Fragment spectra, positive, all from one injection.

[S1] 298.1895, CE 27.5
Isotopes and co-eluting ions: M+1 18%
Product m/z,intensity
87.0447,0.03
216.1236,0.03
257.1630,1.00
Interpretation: Tentative formulas, best first: C16H25N3NaO+ (89% of fragment height). RT 50 s.

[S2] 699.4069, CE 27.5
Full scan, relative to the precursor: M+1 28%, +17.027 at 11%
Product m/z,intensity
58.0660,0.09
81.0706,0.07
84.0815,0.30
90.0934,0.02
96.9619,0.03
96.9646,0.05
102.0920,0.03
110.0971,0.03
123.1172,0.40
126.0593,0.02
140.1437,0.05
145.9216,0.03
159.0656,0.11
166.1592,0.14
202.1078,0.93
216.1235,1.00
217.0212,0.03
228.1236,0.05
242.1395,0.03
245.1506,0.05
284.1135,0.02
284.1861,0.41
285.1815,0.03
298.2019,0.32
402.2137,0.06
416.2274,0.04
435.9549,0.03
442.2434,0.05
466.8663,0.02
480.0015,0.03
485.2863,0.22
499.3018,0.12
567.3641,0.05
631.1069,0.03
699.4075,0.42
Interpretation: Low-mass fragments fit 166.1592 C11H20N+, 159.0656 C7H11O4+, 140.1437 C9H18N+, 123.1172 C9H15+, 84.0815 C5H10N+, 81.0706 C6H9+. Tentative formulas, best first: C35H59N2O12+ (94% of fragment height). RT 53 s.

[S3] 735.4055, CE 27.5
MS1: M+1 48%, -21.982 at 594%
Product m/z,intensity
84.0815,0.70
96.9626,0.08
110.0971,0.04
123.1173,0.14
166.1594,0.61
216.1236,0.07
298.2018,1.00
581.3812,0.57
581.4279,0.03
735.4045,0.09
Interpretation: Low-mass fragments fit 166.1594 C11H20N+, 123.1173 C9H15+, 84.0815 C5H10N+. Tentative formulas, best first: C36H60N2NaO12+ (87% of fragment height). RT 53 s.

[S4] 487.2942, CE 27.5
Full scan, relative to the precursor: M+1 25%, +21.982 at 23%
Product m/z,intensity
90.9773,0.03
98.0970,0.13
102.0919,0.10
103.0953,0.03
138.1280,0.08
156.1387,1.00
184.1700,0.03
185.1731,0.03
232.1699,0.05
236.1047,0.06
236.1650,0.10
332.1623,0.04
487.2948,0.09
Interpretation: Low-mass fragments fit 156.1387 C9H18NO+, 138.1280 C9H16N+, 102.0919 C5H12NO+, 98.0970 C6H12N+. Tentative formulas, best first: C24H44N2O6P+ (80% of fragment height). RT 55 s.

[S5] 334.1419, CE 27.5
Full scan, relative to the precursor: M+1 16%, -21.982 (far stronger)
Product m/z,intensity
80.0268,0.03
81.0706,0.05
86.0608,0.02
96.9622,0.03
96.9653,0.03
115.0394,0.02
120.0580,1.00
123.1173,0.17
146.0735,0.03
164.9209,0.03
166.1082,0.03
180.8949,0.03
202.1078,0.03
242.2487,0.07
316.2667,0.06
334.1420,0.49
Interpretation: Tentatively Piperettine, O=C(C=CC=CC=Cc1ccc2c(c1)OCO2)N1CCCCC1 (C19H21NO3, [M+Na]+). This ion alone may not settle the call. Confidence 0.67. RT 74 s.
Peak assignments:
  334.1420 precursor
  123.1173 C9H15+
  120.0580 C8H8O+•
  81.0706 C6H9+

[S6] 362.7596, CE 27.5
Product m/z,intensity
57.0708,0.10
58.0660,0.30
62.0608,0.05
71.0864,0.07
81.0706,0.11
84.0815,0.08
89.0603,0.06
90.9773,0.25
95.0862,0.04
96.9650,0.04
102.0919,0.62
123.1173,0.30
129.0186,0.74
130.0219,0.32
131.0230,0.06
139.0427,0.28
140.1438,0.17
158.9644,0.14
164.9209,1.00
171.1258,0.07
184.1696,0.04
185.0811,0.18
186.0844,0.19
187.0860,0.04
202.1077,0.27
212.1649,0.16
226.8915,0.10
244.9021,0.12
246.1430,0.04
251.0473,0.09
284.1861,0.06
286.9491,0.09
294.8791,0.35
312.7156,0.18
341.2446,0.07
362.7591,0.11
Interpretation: Low-mass fragments fit 140.1438 C9H18N+, 129.0186 C5H5O4+, 123.1173 C9H15+, 102.0919 C5H12NO+, 89.0603 C4H9O2+, 84.0815 C5H10N+, 81.0706 C6H9+. The spectrum may be mixed. RT 90 s.

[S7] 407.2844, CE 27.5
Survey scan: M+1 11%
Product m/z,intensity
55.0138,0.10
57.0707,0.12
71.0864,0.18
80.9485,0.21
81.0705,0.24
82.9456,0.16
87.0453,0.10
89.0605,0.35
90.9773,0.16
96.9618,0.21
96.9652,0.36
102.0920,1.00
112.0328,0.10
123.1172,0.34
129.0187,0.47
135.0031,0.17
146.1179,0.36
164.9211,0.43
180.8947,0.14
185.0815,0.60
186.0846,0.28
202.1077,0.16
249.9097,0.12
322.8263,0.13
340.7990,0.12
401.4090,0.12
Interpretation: The ion is C20H40NO7+. What was isolated is the M+1 isotope of that ion. Confidence 0.97. RT 95 s.

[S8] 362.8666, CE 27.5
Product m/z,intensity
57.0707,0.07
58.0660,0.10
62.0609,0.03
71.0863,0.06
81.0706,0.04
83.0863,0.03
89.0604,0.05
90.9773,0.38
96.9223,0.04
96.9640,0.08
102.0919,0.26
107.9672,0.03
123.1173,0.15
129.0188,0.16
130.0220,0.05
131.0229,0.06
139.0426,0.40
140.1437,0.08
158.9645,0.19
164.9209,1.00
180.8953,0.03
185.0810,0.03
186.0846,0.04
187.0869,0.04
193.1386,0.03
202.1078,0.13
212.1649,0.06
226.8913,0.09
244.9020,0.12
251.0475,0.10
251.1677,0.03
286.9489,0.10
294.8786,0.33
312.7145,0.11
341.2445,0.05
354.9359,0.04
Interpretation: Low-mass fragments fit 140.1437 C9H18N+, 129.0188 C5H5O4+, 123.1173 C9H15+, 102.0919 C5H12NO+, 89.0604 C4H9O2+. The spectrum may be mixed. RT 125 s.

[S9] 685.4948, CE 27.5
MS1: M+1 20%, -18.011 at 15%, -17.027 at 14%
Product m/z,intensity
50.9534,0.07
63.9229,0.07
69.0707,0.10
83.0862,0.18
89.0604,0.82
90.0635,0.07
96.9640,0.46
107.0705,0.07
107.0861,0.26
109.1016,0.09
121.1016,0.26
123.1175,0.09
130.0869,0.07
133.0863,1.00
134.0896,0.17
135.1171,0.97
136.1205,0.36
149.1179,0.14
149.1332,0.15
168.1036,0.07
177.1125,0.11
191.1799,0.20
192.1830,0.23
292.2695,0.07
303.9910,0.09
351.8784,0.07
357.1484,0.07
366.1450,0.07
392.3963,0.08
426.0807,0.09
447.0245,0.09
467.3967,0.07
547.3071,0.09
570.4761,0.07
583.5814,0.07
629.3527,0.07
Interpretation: Ion formula probably C34H70NO12+. What was isolated is the M+1 isotope of that ion. Confidence 0.69. RT 125 s.

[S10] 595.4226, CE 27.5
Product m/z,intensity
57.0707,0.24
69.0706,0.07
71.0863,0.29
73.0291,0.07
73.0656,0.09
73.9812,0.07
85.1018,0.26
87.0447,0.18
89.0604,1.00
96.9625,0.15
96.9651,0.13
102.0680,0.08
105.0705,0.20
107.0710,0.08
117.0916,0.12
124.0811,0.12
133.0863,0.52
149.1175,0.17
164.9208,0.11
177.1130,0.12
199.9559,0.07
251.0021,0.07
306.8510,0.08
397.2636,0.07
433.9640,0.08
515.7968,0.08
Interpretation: Low-mass fragments fit 149.1175 C7H17O3+, 133.0863 C6H13O3+, 117.0916 C6H13O2+, 107.0710 C4H11O3+, 105.0705 C8H9+, 89.0604 C4H9O2+, 87.0447 C4H7O2+, 85.1018 C6H13+, 73.0291 C3H5O2+, 71.0863 C5H11+. Tentative formulas, best first: C34H59O8+ (64% of fragment height). RT 135 s.

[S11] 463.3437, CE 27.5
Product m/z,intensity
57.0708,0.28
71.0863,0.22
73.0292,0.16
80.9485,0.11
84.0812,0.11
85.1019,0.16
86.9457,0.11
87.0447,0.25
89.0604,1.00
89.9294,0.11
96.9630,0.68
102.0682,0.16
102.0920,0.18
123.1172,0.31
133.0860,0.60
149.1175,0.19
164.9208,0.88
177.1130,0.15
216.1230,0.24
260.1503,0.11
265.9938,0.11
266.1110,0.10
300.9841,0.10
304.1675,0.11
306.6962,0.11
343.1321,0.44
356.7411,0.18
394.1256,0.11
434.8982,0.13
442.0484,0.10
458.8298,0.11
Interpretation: Low-mass fragments fit 149.1175 C7H17O3+, 133.0860 C6H13O3+, 123.1172 C9H15+, 102.0920 C5H12NO+, 89.0604 C4H9O2+, 87.0447 C4H7O2+, 85.1019 C6H13+, 84.0812 C5H10N+. RT 152 s.

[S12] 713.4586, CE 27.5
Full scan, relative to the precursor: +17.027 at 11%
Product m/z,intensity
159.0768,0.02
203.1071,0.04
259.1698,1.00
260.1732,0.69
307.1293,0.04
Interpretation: Tentative formulas, best first: C37H65N2O11+ (96% of fragment height). RT 207 s.

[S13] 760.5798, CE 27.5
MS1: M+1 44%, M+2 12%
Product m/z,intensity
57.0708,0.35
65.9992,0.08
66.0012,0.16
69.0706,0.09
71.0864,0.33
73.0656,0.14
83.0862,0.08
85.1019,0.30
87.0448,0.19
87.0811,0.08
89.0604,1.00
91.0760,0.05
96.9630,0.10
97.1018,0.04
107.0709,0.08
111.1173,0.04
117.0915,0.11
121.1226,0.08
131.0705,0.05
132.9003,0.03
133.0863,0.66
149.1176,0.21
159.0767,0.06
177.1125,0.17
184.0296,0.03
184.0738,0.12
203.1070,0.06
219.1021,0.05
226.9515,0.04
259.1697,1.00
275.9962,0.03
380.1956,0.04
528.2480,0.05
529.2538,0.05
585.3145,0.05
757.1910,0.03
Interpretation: Tentatively CCCCCCCCCCCCCCOCCOCCOCCOCCOCCOCCOCCOCCOCCOCCOCCOCCO or a related isomer (C38H78O13, [M+NH4]+). Confidence 0.52. RT 231 s.
Peak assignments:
  259.1697 C17H23O2+
  219.1021 C13H15O3+
  203.1070 C13H15O2+
  184.0738 C9H12O4+•
  177.1125 C8H17O4+
  149.1176 C7H17O3+
  133.0863 C6H13O3+
  131.0705 C6H11O3+
  117.0915 C6H13O2+
  111.1173 C8H15+
  107.0709 C4H11O3+
  97.1018 C7H13+
  91.0760 C4H11O2+
  89.0604 C4H9O2+
  87.0811 C5H11O+
  87.0448 C4H7O2+
  85.1019 C6H13+
  83.0862 C6H11+
  73.0656 C4H9O+
  71.0864 C5H11+
  69.0706 C5H9+
  57.0708 C4H9+
Ranked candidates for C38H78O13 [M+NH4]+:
  CCCCCCCCCCCCCCOCCOCCOCCOCCOCCOCCOCCOCCOCCOCCOCCOCCO (40%)
  CCCCCCCCCCCCOCCOCCOCCOCCOCCOCCOCCOCCOCCOCCOCCOCCOCC (7%)
  something else (53%)

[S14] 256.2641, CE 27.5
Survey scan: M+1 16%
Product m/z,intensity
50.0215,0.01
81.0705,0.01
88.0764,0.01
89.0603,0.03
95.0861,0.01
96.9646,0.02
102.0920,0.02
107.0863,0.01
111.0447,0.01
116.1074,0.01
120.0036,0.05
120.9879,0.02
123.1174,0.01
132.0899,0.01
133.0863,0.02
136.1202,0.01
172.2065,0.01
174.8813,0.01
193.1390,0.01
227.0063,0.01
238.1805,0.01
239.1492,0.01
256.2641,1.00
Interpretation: Ion C16H34NO+, likely [M+H]+ of C16H33NO; structure open. RT 248 s.

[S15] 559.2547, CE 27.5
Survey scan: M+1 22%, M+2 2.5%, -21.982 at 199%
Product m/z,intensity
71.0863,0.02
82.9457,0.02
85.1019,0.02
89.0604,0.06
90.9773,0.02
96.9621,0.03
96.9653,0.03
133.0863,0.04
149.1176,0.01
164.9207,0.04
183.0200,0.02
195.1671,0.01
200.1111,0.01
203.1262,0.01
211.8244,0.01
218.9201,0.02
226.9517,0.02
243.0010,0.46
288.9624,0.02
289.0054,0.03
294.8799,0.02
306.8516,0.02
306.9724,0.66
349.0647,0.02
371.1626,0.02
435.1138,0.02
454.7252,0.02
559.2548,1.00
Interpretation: Low-mass fragments fit 133.0863 C6H13O3+, 89.0604 C4H9O2+. RT 267 s.

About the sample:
Organism: Homo sapiens
MS platform: Thermo Q Exactive Orbitrap
Run details: extract: acetonitrile phase (polar lipids); clinical group: healthy; material: adipose tissue; sample source: Gluteal WAT; extraction phase: ACN; chromatography: Reversed phase; Thermo Accucore C18 (150 x 2.1mm,2.6um)
Data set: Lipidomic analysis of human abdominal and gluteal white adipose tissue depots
